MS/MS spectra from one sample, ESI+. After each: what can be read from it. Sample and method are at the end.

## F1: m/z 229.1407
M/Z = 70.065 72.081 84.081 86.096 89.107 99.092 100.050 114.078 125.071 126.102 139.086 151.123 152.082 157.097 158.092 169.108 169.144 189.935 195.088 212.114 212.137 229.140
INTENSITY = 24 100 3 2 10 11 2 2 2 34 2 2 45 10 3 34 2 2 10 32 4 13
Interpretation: Best ion formula, uncertain: C8H17N6O2+. Estimated probability 0.60. Elutes at 14 s.
Peaks:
70.065: C4H8N+ (loss of C4H9N5O2)
72.081: C4H10N+ (loss of C4H7N5O2)
89.107: C4H13N2+ (loss of C4H4N4O2)
99.092: C5H11N2+ (loss of C3H6N4O2)
126.102: C6H12N3+ (loss of C2H5N3O2)
152.082: C7H10N3O+ (loss of CH7N3O)
169.108: C7H13N4O+ (loss of CH4N2O)
212.114: C8H14N5O2+ (loss of NH3)
229.140: precursor

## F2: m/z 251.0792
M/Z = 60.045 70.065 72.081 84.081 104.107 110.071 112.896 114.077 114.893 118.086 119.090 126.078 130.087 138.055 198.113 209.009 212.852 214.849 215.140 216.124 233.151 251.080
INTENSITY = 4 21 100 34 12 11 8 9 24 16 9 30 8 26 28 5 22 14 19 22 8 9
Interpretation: Best ion formula, uncertain: C10H16KN2O3+. This ion alone may not settle the call. Estimated probability 0.51. Elutes at 18 s.
Peaks:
70.065: C4H8N+ (loss of C6H8KNO3)
72.081: C4H10N+ (loss of C6H6KNO3)
84.081: C5H10N+ (loss of C5H6KNO3)
104.107: C5H14NO+ (loss of C5H2KNO2)
118.086: C5H12NO2+ (loss of C5H4KNO)
130.087: C6H12NO2+ (loss of C4H4KNO)
138.055: C7H8NO2+ (loss of C3H8KNO)
198.113: C10H16NO3+ (loss of KN)
251.080: precursor

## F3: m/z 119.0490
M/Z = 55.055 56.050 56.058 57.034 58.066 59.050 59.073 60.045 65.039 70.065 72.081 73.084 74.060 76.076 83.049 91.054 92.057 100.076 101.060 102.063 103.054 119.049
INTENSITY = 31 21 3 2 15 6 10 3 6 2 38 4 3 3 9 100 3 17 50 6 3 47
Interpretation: Best ion formula, uncertain: C8H7O+. May be an in-source fragment. Elutes at 22 s.

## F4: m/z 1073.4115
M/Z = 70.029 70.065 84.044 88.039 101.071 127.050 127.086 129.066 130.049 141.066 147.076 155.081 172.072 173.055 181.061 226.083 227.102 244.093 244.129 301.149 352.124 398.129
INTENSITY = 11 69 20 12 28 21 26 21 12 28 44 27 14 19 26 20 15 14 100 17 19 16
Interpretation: Small ions: 173.055 C6H9N2O4+, 155.081 C7H11N2O2+, 147.076 C5H11N2O3+, 141.066 C6H9N2O2+, 130.049 C5H8NO3+, 129.066 C5H9N2O2+, 127.086 C6H11N2O+, 127.050 C5H7N2O2+, 101.071 C4H9N2O+, 88.039 C3H6NO2+, 84.044 C4H6NO+, 70.065 C4H8N+, 70.029 C3H4NO+. Elutes at 23 s.

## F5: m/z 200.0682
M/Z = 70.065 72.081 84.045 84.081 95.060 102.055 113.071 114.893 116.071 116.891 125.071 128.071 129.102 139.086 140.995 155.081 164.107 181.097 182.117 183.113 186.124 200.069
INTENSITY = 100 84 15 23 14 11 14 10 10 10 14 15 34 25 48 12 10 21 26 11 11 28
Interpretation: C7H15KNO3+; most likely C7H15NO3 as [M+K]+. No structure assigned. This ion alone may not settle the call. Estimated probability 0.76. Elutes at 17 s.
Peaks:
70.065: C4H8N+ (loss of C3H7KO3)
72.081: C4H10N+ (loss of C3H5KO3)
84.045: C4H6NO+ (loss of C3H9KO2)
84.081: C5H10N+ (loss of C2H5KO3)
102.055: C4H8NO2+ (loss of C3H7KO)
116.071: C5H10NO2+ (loss of C2H5KO)
128.071: C6H10NO2+ (loss of CH5KO)
140.995: C4H6KO3+ (loss of C3H9N)
200.069: precursor

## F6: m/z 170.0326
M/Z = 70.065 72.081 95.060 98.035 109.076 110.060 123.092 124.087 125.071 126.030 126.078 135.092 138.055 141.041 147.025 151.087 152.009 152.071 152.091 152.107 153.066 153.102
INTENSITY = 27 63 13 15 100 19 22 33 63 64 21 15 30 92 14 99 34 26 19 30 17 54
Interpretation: The ion is C4H9KN3O2+. This ion alone may not settle the call. Elutes at 18 s.

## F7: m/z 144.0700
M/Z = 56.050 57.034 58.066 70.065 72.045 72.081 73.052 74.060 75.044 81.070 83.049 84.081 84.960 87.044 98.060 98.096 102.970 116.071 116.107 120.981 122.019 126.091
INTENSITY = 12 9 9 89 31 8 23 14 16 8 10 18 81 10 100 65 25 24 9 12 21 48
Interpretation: Small ions: 98.096 C6H12N+, 84.081 C5H10N+, 81.070 C6H9+, 72.081 C4H10N+, 70.065 C4H8N+. Elutes at 27 s.

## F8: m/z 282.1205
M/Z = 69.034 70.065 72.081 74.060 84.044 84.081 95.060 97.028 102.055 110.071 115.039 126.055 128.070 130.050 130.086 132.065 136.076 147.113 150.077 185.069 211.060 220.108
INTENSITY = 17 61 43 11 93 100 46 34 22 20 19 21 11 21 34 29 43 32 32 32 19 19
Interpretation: Formula candidates: C11H16N5O4+ 0.25. Small ions: 147.113 C6H15N2O2+, 136.076 C8H10NO+, 132.065 C5H10NO3+, 130.050 C5H8NO3+, 126.055 C6H8NO2+, 115.039 C5H7O3+, 102.055 C4H8NO2+, 97.028 C5H5O2+, 95.060 C5H7N2+, 84.081 C5H10N+, 84.044 C4H6NO+, 74.060 C3H8NO+, 72.081 C4H10N+, 70.065 C4H8N+, 69.034 C4H5O+. Elutes at 19 s.

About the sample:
Source: Homo sapiens
MS platform: Q Exactive
Preparation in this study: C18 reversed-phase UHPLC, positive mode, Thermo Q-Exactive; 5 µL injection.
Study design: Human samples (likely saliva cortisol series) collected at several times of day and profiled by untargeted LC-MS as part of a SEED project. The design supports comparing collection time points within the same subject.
Time: waking
Method: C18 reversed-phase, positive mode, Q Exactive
Study: SEED - - part 1 Jan 2018
